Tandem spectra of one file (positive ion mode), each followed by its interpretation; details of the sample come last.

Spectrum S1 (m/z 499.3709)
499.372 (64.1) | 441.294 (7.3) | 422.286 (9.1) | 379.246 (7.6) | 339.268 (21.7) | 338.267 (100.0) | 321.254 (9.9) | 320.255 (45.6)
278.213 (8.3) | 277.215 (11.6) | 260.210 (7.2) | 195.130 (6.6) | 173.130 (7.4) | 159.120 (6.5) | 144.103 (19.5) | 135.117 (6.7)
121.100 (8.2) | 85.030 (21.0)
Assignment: Tentative composition C27H51N2O6+. RT 313 s.
Fragment ions: 499.372 = C27H51N2O6+ (precursor) | 441.294 = C23H41N2O6+ (C4H10 lost) | 422.286 = C24H40NO5+ (C3H11NO lost) | 338.267 = C20H36NO3+ | 277.215 = C18H29O2+ | 135.117 = C10H15+ | 121.100 = C9H13+

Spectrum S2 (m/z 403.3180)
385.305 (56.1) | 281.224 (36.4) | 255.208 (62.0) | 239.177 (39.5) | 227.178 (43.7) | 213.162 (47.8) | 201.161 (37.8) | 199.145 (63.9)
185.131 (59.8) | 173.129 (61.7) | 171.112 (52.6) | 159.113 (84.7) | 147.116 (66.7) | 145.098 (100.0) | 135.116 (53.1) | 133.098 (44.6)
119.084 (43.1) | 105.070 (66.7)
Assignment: The ion is C26H43O3+. Some main peaks are unassigned, so the spectrum may be mixed. RT 317 s.

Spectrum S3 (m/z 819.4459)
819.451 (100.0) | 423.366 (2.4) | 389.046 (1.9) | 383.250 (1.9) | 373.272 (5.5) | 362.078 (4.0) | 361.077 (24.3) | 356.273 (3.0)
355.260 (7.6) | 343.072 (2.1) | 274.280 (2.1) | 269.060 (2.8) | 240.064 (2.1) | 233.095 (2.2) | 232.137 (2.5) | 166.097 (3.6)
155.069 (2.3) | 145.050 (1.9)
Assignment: Tentative composition C42H68NaO14+. RT 335 s.
Fragment ions: 819.451 = C42H68NaO14+ (precursor) | 361.077 = C14H17O11+ | 233.095 = C17H13O+ | 155.069 = C8H11O3+ | 145.050 = C6H9O4+
Structure candidates for C42H68O14 [M+Na]+, most likely first: 0.39 Soyasaponin III, CC1(C)CC(O)C2(C)CCC3(C)C(=CCC4C5(C)CCC(OC6OC(C(=O)O)C(O)C(O)C6OC6OC(CO)C(O)C(O)C6O)C(C)(CO)C5CCC43C)C2C1 | 0.04 CC1(C)CC2C3=CCC4C5(C)CCC(OC6OC(C(=O)O)C(O)C(O)C6OC6OC(CO)C(O)C(O)C6O)C(C)(CO)C5CCC4(C)C3(C)CCC2(C)CC1O | 0.57 not listed

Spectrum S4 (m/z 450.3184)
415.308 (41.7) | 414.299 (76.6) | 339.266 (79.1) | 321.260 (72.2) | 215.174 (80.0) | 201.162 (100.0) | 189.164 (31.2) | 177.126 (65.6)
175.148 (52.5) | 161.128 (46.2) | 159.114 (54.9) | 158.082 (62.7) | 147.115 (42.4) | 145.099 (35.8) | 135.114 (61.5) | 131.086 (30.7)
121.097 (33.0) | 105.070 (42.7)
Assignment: [M+H]+ of C26H43NO5, probably Glycoursodeoxycholic acid, CC(CCC(=O)NCC(=O)O)C1CCC2C3C(O)CC4CC(O)CCC4(C)C3CCC12C. RT 332 s.
Fragment ions: 414.299 = C26H40NO3+ (2 H2O lost) | 339.266 = C24H35O+ | 321.260 = C17H37O5+ | 201.162 = C15H21+ | 189.164 = C14H21+ | 177.126 = C12H17O+ | 175.148 = C13H19+ | 158.082 = C7H12NO3+ (*C(C)CCC(=O)NCC(=O)O) | 147.115 = C11H15+ | 145.099 = C11H13+ | 131.086 = C10H11+ | 105.070 = C8H9+
Structure candidates for C26H43NO5 [M+H]+, most likely first: 0.80 Glycoursodeoxycholic acid, CC(CCC(=O)NCC(=O)O)C1CCC2C3C(O)CC4CC(O)CCC4(C)C3CCC12C | 0.03 glycodeoxycholic acid, CC(CCC(=O)NCC(=O)O)C1CCC2C3CCC4CC(O)CCC4(C)C3CC(O)C12C | 0.17 not listed

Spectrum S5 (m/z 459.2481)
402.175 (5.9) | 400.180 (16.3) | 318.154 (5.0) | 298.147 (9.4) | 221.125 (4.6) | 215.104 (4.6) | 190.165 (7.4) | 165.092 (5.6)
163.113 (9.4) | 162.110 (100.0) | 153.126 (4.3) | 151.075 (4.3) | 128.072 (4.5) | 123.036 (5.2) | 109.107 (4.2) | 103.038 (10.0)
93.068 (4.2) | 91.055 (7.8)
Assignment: Low-mass fragments fit 103.038 C4H7O3+, 91.055 C7H7+. Formula: undetermined. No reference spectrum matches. RT 336 s.

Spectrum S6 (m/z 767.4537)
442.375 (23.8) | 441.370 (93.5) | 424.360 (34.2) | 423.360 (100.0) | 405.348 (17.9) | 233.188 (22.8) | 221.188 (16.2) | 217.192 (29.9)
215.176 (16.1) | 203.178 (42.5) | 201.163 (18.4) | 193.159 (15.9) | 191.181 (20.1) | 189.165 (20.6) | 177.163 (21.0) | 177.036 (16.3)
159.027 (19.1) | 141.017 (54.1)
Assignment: Likely Soyasaponin IV, CC1(C)CC(O)C2(C)CCC3(C)C(=CCC4C5(C)CCC(OC6OC(C(=O)O)C(O)C(O)C6OC6OCC(O)C(O)C6O)C(C)(CO)C5CCC43C)C2C1 or a close isomer (C41H66O13, [M+H]+). RT 339 s.
Fragment ions: 441.370 = C30H49O2+ | 423.360 = C30H47O+ | 405.348 = C30H45+ | 233.188 = C16H25O+ | 221.188 = C15H25O+ | 203.178 = C15H23+ | 201.163 = C15H21+ | 193.159 = C13H21O+ | 189.165 = C14H21+ | 177.163 = C13H21+ | 141.017 = C6H5O4+
Structure candidates for C41H66O13 [M+H]+, most likely first: 0.31 Soyasaponin IV, CC1(C)CC(O)C2(C)CCC3(C)C(=CCC4C5(C)CCC(OC6OC(C(=O)O)C(O)C(O)C6OC6OCC(O)C(O)C6O)C(C)(CO)C5CCC43C)C2C1 | 0.05 CC1(C)CC(O)C2(C)CCC3(C)C(=CCC4C5(C)CCC(OC6OC(C(=O)O)C(O)C(O)C6OC6OC(CO)C(O)C6O)C(C)(CO)C5CCC43C)C2C1 | 0.64 not listed

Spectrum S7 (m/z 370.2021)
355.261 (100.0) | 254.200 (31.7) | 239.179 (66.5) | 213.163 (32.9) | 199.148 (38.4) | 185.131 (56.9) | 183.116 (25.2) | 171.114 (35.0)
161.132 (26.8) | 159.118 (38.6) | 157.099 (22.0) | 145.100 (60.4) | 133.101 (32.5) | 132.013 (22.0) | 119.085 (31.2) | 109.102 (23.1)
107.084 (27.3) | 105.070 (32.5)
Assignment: Low-mass fragments fit 161.132 C12H17+, 133.101 C10H13+, 119.085 C9H11+, 109.102 C8H13+, 105.070 C8H9+. Formula: undetermined. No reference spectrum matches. RT 331 s.

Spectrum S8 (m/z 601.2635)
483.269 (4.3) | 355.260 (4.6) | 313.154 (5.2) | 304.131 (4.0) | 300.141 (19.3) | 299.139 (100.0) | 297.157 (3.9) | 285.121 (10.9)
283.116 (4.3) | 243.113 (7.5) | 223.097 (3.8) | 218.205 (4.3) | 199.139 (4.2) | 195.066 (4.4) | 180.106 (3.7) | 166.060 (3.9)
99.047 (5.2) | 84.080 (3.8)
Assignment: Ion C33H37N4O7+, likely [M+H]+ of C33H36N4O7; structure open. RT 324 s.
Fragment ions: 304.131 = C20H18NO2+ | 285.121 = C16H17N2O3+ | 243.113 = C14H15N2O2+

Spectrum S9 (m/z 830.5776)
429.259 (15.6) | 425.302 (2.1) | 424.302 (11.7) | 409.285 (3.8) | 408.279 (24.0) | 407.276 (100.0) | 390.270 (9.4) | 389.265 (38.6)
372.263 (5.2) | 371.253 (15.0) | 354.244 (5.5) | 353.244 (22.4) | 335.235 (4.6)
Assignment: Tentative composition C48H80NO10+. This ion alone may not settle the call. RT 309 s.
Fragment ions: 407.276 = C24H39O5+ | 389.265 = C24H37O4+ | 371.253 = C24H35O3+ | 353.244 = C24H33O2+ | 335.235 = C24H31O+

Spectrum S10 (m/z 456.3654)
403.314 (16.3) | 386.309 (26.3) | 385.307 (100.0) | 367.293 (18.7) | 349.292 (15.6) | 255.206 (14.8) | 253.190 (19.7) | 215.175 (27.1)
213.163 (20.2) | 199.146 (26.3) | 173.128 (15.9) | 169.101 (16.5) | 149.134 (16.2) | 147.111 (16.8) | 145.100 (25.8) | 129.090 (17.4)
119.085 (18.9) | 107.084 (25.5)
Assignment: Tentative composition C26H50NO5+. RT 317 s.
Fragment ions: 385.307 = C26H41O2+ (H9NO3 lost) | 349.292 = C19H41O5+ | 213.163 = C16H21+ | 199.146 = C15H19+ | 169.101 = C13H13+ | 145.100 = C11H13+ | 129.090 = C7H13O2+ | 119.085 = C9H11+ | 107.084 = C8H11+
Structure candidates for C26H46O5 [M+NH4]+, most likely first: 0.39 CC(O)C(O)CCC(C)C1CCC2C3C(O)CC4CC(O)CCC4(C)C3CC(O)C12C | 0.05 CC(CCC(O)CCO)C1CCC2C3C(O)CC4CC(O)CCC4(C)C3CC(O)C12C | 0.56 not listed

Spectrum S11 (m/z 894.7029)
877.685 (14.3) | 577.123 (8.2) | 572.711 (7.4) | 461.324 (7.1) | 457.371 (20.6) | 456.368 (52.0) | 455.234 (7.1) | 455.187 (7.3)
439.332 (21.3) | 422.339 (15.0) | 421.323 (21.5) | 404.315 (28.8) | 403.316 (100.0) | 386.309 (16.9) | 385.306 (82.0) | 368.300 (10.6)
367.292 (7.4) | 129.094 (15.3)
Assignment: Ion C52H96NO10+, likely [2M+NH4]+ of C26H46O5; structure open. This ion alone may not settle the call. RT 317 s.
Fragment ions: 461.324 = C28H45O5+ | 456.368 = C26H50NO5+ | 455.187 = C22H31O10+ | 439.332 = C33H43+ | 422.339 = C29H44NO+ | 404.315 = C25H42NO3+ | 403.316 = C26H43O3+ | 385.306 = C26H41O2+

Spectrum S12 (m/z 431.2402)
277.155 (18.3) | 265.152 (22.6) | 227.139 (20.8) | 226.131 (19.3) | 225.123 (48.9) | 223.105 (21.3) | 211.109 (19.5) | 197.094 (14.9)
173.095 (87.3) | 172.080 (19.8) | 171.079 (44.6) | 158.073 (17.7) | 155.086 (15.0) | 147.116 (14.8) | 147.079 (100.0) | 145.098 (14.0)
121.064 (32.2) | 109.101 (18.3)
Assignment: Low-mass fragments fit 147.116 C11H15+, 109.101 C8H13+. Formula: undetermined. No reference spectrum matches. RT 332 s.

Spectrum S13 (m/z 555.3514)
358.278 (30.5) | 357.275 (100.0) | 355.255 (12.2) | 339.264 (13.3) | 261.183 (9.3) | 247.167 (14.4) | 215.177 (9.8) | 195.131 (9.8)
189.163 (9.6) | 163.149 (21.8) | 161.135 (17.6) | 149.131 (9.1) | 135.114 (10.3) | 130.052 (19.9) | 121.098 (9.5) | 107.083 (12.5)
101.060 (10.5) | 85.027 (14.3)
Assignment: Tentative composition C30H51O9+. RT 329 s.
Fragment ions: 357.275 = C24H37O2+ | 261.183 = C17H25O2+ | 247.167 = C16H23O2+ | 215.177 = C16H23+ | 189.163 = C14H21+ | 163.149 = C12H19+ | 149.131 = C11H17+ | 101.060 = C5H9O2+ | 85.027 = C4H5O2+
Structure candidates for C30H50O9 [M+H]+, most likely first: 0.15 CC(CCC(=O)O)C1CCC2C3CCC4CC(OC5OC(CO)C(O)C(O)C5O)CCC4(C)C3CC(O)C12C | 0.05 chenodeoxycholic acid-3-O-glucoside, CC(CCC(=O)O)C1CCC2C3C(O)CC4CC(OC5OC(CO)C(O)C(O)C5O)CCC4(C)C3CCC12C | 0.80 not listed

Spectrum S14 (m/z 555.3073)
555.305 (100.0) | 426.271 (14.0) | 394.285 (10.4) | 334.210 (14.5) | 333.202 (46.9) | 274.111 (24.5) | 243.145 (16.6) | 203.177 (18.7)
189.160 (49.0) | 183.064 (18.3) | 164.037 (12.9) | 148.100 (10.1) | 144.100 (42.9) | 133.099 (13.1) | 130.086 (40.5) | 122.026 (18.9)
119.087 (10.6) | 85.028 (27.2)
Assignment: Low-mass fragments fit 85.028 C4H5O2+. Formula: undetermined. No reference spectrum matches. RT 334 s.

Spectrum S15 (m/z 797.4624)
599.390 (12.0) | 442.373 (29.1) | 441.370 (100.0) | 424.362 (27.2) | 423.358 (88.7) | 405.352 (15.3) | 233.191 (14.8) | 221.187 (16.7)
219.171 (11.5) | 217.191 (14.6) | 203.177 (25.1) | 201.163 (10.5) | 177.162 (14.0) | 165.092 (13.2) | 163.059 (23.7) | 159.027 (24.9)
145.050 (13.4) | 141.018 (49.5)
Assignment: [M+H]+ of C42H68O14; a weak lead is Soyasaponin III, CC1(C)CC(O)C2(C)CCC3(C)C(=CCC4C5(C)CCC(OC6OC(C(=O)O)C(O)C(O)C6OC6OC(CO)C(O)C(O)C6O)C(C)(CO)C5CCC43C)C2C1 or something close to it. Likely class: Prenol lipids. RT 332 s.
Fragment ions: 599.390 = C36H55O7+ | 441.370 = C30H49O2+ | 423.358 = C30H47O+ | 233.191 = C16H25O+ | 221.187 = C15H25O+ | 219.171 = C15H23O+ | 201.163 = C15H21+ | 177.162 = C13H21+ | 163.059 = C6H11O5+ | 159.027 = C6H7O5+ | 145.050 = C6H9O4+ | 141.018 = C6H5O4+
Structure candidates for C42H68O14 [M+H]+, most likely first: 0.69 Soyasaponin III, CC1(C)CC(O)C2(C)CCC3(C)C(=CCC4C5(C)CCC(OC6OC(C(=O)O)C(O)C(O)C6OC6OC(CO)C(O)C(O)C6O)C(C)(CO)C5CCC43C)C2C1 | 0.07 CC1(C)CC2C3=CCC4C5(C)CCC(OC6OC(C(=O)O)C(O)C(O)C6OC6OC(CO)C(O)C(O)C6O)C(C)(CO)C5CCC4(C)C3(C)CCC2(C)CC1O | 0.24 not listed

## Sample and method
Listed for the study as a whole: Homo sapiens, Bacteria
Mass spectrometer: Orbitrap Fusion
Preparation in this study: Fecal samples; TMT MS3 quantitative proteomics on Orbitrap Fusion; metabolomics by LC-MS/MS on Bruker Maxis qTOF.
Dataset: UC Severity Multiomics MSV000082094
